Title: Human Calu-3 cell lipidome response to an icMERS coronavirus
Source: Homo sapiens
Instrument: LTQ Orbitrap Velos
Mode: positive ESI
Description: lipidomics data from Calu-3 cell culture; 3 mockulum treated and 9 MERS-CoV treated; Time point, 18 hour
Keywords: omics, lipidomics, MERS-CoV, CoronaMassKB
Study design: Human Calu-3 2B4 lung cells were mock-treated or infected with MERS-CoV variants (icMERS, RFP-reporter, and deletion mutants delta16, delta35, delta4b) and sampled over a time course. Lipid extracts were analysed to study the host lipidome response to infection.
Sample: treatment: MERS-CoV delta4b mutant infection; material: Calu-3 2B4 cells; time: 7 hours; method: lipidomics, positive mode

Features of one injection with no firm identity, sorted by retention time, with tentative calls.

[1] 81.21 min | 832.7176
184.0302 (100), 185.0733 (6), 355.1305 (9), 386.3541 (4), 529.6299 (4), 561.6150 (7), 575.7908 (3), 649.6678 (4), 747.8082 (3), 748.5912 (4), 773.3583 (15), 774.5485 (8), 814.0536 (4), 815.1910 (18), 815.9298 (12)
Best ion formula, uncertain: C48H99NO7P+. This scan alone may not settle the call.

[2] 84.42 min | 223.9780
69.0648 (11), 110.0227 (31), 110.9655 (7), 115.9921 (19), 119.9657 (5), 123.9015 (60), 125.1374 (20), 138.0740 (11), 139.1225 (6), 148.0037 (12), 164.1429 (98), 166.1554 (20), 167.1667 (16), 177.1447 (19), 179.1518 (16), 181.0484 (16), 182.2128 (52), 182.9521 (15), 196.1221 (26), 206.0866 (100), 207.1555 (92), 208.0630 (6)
Not annotated.

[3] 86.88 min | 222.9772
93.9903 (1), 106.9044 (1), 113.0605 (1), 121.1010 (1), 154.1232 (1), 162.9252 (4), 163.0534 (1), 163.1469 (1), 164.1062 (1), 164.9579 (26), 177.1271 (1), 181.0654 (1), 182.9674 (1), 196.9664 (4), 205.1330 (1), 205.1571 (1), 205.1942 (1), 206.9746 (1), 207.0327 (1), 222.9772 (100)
Reads as inorganic or metal-containing ion.
